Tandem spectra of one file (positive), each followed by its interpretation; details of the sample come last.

spec = Spectrum(SpectrumId="S1", Precursor=694.5116, mz=np.array([89.0600,133.0863,177.1125,307.2637,351.2900]), I=np.array([8,10,4,100,2]), ann=["C4H9O2+","C6H13O3+","C8H17O4+","C20H35O2+",""])
Call: Ion C36H72NO11+, likely [M+NH4]+ of C36H68O11; structure open. Likely class: Fatty Acyls. Collision energy 20.
Ranked candidates for C36H68O11 [M+NH4]+: CCCCCC=CCC=CCCCCCCCC(=O)OCCOCCOCCOCCOCCOCCOCCOCCOCCO (in silico), p=20% | not listed, p=80%

spec = Spectrum(SpectrumId="S2", Precursor=650.4850, mz=np.array([89.0600,133.0863,177.1124,307.2637,351.2898]), I=np.array([6,8,3,100,2]), ann=["","","","C20H35O2+",""])
Call: Ion C34H68NO10+, likely [M+NH4]+ of C34H64O10; structure open. Collision energy 20.
Ranked candidates for C34H64O10 [M+NH4]+: CCCCCC=CCC=CCCCCCCCC(=O)OCCOCCOCCOCCOCCOCCOCCOCCO (in silico), p=19% | not listed, p=81%

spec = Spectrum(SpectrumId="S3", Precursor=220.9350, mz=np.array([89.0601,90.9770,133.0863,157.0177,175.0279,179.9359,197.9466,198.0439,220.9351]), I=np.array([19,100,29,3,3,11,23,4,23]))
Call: Reads as inorganic or metal-containing ion. Collision energy 10.

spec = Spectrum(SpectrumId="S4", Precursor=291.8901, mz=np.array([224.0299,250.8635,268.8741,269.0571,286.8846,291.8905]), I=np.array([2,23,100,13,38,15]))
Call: Reads as inorganic or metal-containing ion. Collision energy 10.

spec = Spectrum(SpectrumId="S5", Precursor=432.2810, mz=np.array([89.0596,133.0858,177.1119,178.2278,226.9514,228.9983,296.8663,364.9733,415.2540,432.2805]), I=np.array([4,7,4,6,3,8,10,6,100,61]), ann=["","C6H13O3+ (piece *CCOCCOCCO)","C8H17O4+ (piece *CCOCCOCCOCCO)","","","","","","C18H39O10+","precursor"])
Call: Likely Nonaethylene glycol, OCCOCCOCCOCCOCCOCCOCCOCCOCCO (C18H38O10, [M+NH4]+). Collision energy 10.
Ranked candidates for C18H38O10 [M+NH4]+: Nonaethylene glycol, OCCOCCOCCOCCOCCOCCOCCOCCOCCO, p=75% | not listed, p=25%

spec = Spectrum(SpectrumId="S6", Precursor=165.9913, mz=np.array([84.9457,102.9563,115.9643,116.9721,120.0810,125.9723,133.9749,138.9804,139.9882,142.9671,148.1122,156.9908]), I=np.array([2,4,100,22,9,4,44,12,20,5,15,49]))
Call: Reads as inorganic or metal-containing ion. Collision energy 20.

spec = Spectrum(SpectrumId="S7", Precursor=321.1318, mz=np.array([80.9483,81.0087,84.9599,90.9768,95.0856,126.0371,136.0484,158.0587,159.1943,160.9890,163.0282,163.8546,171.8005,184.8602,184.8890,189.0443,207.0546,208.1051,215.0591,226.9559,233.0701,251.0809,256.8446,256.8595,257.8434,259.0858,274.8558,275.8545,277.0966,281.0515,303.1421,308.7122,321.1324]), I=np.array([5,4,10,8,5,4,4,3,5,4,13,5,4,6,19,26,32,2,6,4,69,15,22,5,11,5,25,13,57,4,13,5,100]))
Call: Ion formula probably C12H26KO7+. This ion alone may not settle the call. Some main peaks are unassigned, so the spectrum may be mixed. Collision energy 30.

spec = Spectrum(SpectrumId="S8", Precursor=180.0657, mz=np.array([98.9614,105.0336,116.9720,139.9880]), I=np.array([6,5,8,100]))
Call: Ion formula probably C9H10NO3+. The call may need more than this one scan. Some main peaks are unassigned, so the spectrum may be mixed. Collision energy 10.

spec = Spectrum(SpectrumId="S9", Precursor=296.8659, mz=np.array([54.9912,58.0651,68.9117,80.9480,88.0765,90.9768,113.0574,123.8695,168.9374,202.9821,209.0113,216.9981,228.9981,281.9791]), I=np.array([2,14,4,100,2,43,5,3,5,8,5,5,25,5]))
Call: Reads as inorganic or metal-containing ion. Collision energy 30.

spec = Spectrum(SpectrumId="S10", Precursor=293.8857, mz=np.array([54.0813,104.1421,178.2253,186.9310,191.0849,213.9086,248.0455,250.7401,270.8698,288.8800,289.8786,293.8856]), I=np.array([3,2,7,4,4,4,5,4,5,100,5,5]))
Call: Reads as inorganic or metal-containing ion. This scan alone may not settle the call. Collision energy 10.

spec = Spectrum(SpectrumId="S11", Precursor=432.2811, mz=np.array([55.9167,73.9731,80.9477,85.9992,133.0857,159.8347,161.0089,177.1120,179.8953,216.9232,225.8018,226.9520,228.9980,243.9106,279.1027,296.8656,364.8552,364.9731,415.2537,432.2804]), I=np.array([2,2,2,2,6,2,2,4,2,2,2,4,6,2,2,8,2,7,100,69]), ann=["","","","","C6H13O3+ (piece *CCOCCOCCO)","","","","","","","","","","","","","","C18H39O10+","precursor"])
Call: Likely Nonaethylene glycol, OCCOCCOCCOCCOCCOCCOCCOCCOCCO (C18H38O10, [M+NH4]+). Likely class: Organooxygen compounds. This scan alone may not settle the call. Collision energy 10.
Ranked candidates for C18H38O10 [M+NH4]+: Nonaethylene glycol, OCCOCCOCCOCCOCCOCCOCCOCCOCCO, p=70% | not listed, p=30%

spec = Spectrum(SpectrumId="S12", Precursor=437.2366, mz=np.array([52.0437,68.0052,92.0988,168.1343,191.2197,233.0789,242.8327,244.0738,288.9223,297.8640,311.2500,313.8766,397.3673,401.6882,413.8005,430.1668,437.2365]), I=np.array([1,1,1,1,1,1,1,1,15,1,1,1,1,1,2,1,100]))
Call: Ion formula C18H38NaO10+; adduct and structure open. This ion alone may not settle the call. Collision energy 10.

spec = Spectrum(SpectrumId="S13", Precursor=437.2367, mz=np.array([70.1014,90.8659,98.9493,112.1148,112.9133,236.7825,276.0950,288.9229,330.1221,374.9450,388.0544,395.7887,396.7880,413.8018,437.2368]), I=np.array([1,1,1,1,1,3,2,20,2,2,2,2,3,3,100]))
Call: Ion formula C18H38NaO10+; adduct and structure open. This ion alone may not settle the call. Collision energy 10.

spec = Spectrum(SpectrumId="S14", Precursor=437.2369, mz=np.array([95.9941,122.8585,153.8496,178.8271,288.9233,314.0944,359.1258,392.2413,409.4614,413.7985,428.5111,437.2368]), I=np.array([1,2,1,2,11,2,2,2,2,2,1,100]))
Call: Ion formula C18H38NaO10+; adduct and structure open. This ion alone may not settle the call. Collision energy 10.

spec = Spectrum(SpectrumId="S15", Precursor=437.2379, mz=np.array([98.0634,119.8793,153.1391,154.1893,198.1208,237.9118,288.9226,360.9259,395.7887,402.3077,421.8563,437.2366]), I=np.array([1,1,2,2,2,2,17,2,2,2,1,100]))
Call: Ion formula probably C18H38NaO10+. This ion alone may not settle the call. Collision energy 10.

spec = Spectrum(SpectrumId="S16", Precursor=452.3941, mz=np.array([53.0399,86.0619,187.1062,228.9972,239.1488,255.7575,266.0591,267.7607,272.1325,298.8631,317.1968,354.8178,366.9680,374.9899,414.1860,435.2950,435.3678,452.3942]), I=np.array([4,4,5,4,47,4,4,4,4,6,6,4,5,3,4,7,100,59]), ann=["","","","","C10H23O6+","","","","","","","","","","","","C24H51O6+","precursor"])
Call: Ion C24H54NO6+, likely [M+NH4]+ of C24H50O6; structure open. Likely class: Organooxygen compounds. This scan alone may not settle the call. Collision energy 10.
Ranked candidates for C24H50O6 [M+NH4]+: CCCCCCCCCCCCCCOCCOCCOCCOCCOCCO, p=38% | CCCCCCCCCCCCC(C)OCCOCCOCCOCCOCCO (in silico), p=4% | not listed, p=58%

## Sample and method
Study organism: Homo sapiens
Dataset: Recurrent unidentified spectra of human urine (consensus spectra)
